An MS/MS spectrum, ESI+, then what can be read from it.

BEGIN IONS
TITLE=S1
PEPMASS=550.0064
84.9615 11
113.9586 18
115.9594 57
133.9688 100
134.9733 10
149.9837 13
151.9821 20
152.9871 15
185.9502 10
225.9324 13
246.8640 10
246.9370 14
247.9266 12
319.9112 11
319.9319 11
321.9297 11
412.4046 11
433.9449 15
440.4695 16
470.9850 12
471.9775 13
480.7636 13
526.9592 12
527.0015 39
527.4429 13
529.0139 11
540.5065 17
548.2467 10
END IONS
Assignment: Likely inorganic or metal-containing ion. Confidence 0.65. Elutes at 12.8 min.

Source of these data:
Species named by the depositors: Escherichia coli
Acquired on: maXis 4G
Medium: tryptic soy broth
Material: culture supernatant
Extract: solid-phase extraction, methanol eluate
Study: AMG Bloom Attack
Accession: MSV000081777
